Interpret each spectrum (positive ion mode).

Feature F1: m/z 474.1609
315.086 496 C17H15O6+ (C3H13NO6 lost)
333.096 472 C17H17O7+ (C3H11NO5 lost)
343.118 447 C19H19O6+ (CH9NO6 lost)
347.113 536 C18H19O7+ (C2H9NO5 lost)
361.089 449
375.102 558
375.147 603
379.099 503
393.115 927
407.094 465
411.128 548 C19H23O10+ (CH5NO2 lost)
421.103 870
421.153 509
439.117 999
ID: Composition C20H28NO12+; not identified further. Retention 218 s.

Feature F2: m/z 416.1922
275.091 284
289.107 354 C16H17O5+ (C3H13NO4 lost)
303.086 310 C16H15O6+ (C3H15NO3 lost)
317.102 418 C17H17O6+ (C2H13NO3 lost)
317.139 288 C18H21O5+ (CH9NO4 lost)
321.097 402 C16H17O7+ (C3H13NO2 lost)
335.112 700 C17H19O7+ (C2H11NO2 lost)
345.134 371 C19H21O6+ (H9NO3 lost)
353.124 512 C17H21O8+ (C2H9NO lost)
363.107 656
363.145 493 C19H23O7+ (2 H2O + NH3 lost)
381.118 999
381.156 370 C19H25O8+ (H2O + NH3 lost)
399.125 495
ID: Likely formula C19H26O9 ([M+NH4]+, ion C19H30NO9+). Retention 219 s.

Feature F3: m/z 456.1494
329.105 392
329.133 390
343.118 449
357.133 599
375.103 732
375.148 635
385.128 473
393.115 519 C17H22NaO9+ (CH5NO2 lost)
403.100 438
403.143 786
421.112 999
421.161 867
439.121 390 C18H24NaO11+ (NH3 lost)
439.165 410
ID: Tentative composition C18H27NNaO11+. This ion alone may not settle the call. Retention 219 s.

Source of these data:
Source given for the study: environmental samples
MS platform: Q Exactive
Extract: solid phase extraction (PPL), methanol
Material: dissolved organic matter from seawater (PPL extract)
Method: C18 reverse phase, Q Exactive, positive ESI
Data set: Lab ETNP 2017 and 2018
Tags: DOM, marine metabolomes
